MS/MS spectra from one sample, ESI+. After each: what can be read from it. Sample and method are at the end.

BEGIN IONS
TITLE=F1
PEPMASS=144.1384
58.0655 4 C3H8N+ (loss of C5H10O)
58.9430 5
61.9591 3
72.0810 15 C4H10N+ (loss of C4H8O)
74.0970 3 C4H12N+ (loss of C4H6O)
84.9600 14
86.0601 4 C4H8NO+ (loss of C4H10)
98.0965 4 C6H12N+ (loss of C2H6O)
100.1122 18 C6H14N+ (loss of C2H4O)
116.9721 18
144.1385 100 C8H18NO+ precursor
END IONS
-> Composition C8H18NO+; not identified further. Estimated probability 0.91. Observed at 20 s.

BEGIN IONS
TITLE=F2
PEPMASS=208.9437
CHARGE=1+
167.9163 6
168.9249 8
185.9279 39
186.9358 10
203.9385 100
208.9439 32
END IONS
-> Likely inorganic or metal-containing ion. Estimated probability 0.80. Observed at 31 s.

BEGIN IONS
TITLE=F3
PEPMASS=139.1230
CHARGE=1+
56.9426 1
56.9652 19
68.9523 1
70.0654 5 C4H8N+ (loss of C4H7N)
72.9374 1
79.0543 1
81.0701 1
97.0760 5 C5H9N2+ (loss of C3H6)
98.0966 9 C6H12N+ (loss of C2H3N)
109.0762 1 C6H9N2+ (loss of C2H6)
110.0839 1
111.0919 10 C6H11N2+ (loss of C2H4)
124.0995 1
139.1231 100 C8H15N2+ precursor
END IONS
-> Composition C8H15N2+; not identified further. Estimated probability 0.99. Observed at 32 s.

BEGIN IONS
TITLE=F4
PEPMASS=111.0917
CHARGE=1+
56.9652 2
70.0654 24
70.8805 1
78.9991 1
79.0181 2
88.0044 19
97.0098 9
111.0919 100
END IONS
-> Best ion formula, uncertain: C6H11N2+. This scan alone may not settle the call. Observed at 32 s.

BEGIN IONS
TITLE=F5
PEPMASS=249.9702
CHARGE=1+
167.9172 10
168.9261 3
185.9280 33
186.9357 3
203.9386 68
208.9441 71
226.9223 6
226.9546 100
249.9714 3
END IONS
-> Likely inorganic or metal-containing ion. Estimated probability 0.80. Observed at 33 s.

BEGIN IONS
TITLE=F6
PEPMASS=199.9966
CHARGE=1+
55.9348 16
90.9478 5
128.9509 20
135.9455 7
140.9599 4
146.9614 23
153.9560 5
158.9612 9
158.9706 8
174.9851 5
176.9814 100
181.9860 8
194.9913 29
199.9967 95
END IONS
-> Likely inorganic or metal-containing ion. Estimated probability 0.80. Observed at 52 s.

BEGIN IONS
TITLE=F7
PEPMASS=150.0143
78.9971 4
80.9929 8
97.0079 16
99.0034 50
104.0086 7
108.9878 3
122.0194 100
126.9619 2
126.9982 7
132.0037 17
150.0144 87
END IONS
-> Neutral losses: H2O to 132.0037, CO to 122.0194. Observed at 55 s.

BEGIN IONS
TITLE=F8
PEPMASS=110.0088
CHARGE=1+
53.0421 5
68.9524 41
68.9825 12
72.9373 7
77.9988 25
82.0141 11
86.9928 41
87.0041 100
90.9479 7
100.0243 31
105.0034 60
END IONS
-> Probably not a sample metabolite as such: magnesium adduct ion, MgC3H4NO2+. Estimated probability 0.67. Observed at 61 s.

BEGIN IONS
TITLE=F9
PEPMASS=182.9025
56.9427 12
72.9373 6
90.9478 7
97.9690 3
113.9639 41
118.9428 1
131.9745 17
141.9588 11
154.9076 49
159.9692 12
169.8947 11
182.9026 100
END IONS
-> Likely inorganic or metal-containing ion. Estimated probability 0.80. Observed at 62 s.

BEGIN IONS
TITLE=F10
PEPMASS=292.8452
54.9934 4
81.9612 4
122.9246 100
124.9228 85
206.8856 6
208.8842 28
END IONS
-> Likely inorganic or metal-containing ion. Estimated probability 0.80. Observed at 72 s.

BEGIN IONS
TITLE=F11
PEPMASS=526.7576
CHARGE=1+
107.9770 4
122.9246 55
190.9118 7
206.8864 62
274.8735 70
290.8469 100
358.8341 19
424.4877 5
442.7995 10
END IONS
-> Likely inorganic or metal-containing ion. Estimated probability 0.80. Observed at 73 s.

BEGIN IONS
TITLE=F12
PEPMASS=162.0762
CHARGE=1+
56.0500 12 C3H6N+ (loss of C3H6O4)
60.0448 46 C2H6NO+ (loss of C4H6O3)
69.0337 18 C4H5O+ (loss of C2H7NO3)
72.0446 100 C3H6NO+ (loss of C3H6O3)
84.0446 46 C4H6NO+ (loss of C2H6O3)
84.9599 41
85.0286 29 C4H5O2+ (loss of C2H7NO2)
96.0445 17 C5H6NO+ (loss of CH6O3)
97.0286 26 C5H5O2+ (loss of CH7NO2)
98.0601 13 C5H8NO+ (loss of CH2O2 + H2O)
126.0555 13 C6H8NO2+ (loss of 2 H2O)
127.0395 13 C6H7O3+ (loss of H2O + NH3)
144.0658 36 C6H10NO3+ (loss of H2O)
162.0762 82 C6H12NO4+ precursor
END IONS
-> [M+H-H2O]+ of C6H13NO5; a weak lead is 2-amino-3,4,5,6-tetrahydroxyhexanal, NC(C=O)C(O)C(O)C(O)CO or something close to it. Class: Organooxygen compounds. Estimated probability 0.58. Observed at 74 s.
Candidates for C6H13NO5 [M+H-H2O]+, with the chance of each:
Glucosamine, NC1C(O)OC(CO)C(O)C1O (30%)
2-amino-3,4,5,6-tetrahydroxyhexanal, NC(C=O)C(O)C(O)C(O)CO (16%)
3-amino-3-deoxy-glucopyranose, NC1C(O)C(O)OC(CO)C1O (6%)
4-amino-2,3,5,6-tetrahydroxyhexanal, NC(C(O)CO)C(O)C(O)C=O (6%)
4-deoxy-4-amino-beta-glucose, NC1C(CO)OC(O)C(O)C1O (4%)
none of these (38%)

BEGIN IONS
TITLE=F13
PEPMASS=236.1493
77.9709 4
80.9142 4
84.9601 4
104.1072 61 C5H14NO+ (loss of C5H8O4)
149.0116 9
192.0910 4
236.1494 100 C10H22NO5+ precursor
END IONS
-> Best ion formula, uncertain: C10H22NO5+. Estimated probability 0.72. Observed at 74 s.

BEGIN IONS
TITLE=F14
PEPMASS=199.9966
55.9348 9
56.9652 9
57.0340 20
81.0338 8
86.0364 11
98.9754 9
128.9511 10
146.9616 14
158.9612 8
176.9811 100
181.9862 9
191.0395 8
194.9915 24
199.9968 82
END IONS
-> Probably not a sample metabolite as such: iron adduct ion, FeC2H9N4O2Na+. Estimated probability 0.93. Observed at 77 s.

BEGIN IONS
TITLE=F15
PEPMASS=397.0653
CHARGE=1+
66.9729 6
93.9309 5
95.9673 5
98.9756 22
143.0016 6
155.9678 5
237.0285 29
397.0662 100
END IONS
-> Probably not a sample metabolite as such: calcium adduct ion, CaC12H21O12+. This scan alone may not settle the call. Estimated probability 0.76. Observed at 77 s.

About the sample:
Source: Camellia sinensis
MS platform: Thermo Q-Exactive Focus
Run details: material: dark tea leaves
Dataset: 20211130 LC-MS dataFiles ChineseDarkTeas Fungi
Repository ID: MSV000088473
